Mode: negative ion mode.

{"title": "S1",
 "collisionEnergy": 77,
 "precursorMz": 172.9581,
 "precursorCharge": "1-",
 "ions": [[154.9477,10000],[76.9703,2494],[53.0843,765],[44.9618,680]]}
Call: Best ion formula, uncertain: C2H5O5S2-. This scan alone may not settle the call. Estimated probability 0.84. Retention 11.4 min.
Peaks:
76.9703: CHO2S-
154.9477: C2H3O4S2-

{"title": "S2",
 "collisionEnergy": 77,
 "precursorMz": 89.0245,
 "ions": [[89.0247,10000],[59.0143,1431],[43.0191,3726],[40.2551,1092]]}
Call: The ion is C3H5O3-. Estimated probability 1.00. Retention 11.5 min.
Peaks:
43.0191: C2H3O-
59.0143: C2H3O2-
89.0247: C3H5O3- precursor

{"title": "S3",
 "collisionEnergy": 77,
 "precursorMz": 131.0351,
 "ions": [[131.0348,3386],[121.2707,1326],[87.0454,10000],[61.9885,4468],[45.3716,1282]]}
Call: The ion is C5H7O4-. Estimated probability 1.00. Retention 11.5 min.
Peaks:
87.0454: C4H7O2-
131.0348: C5H7O4- precursor

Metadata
Acquired on: Thermo Orbitrap Exploris 240
Sample: run type: blank; material: Bacterial cells
Project: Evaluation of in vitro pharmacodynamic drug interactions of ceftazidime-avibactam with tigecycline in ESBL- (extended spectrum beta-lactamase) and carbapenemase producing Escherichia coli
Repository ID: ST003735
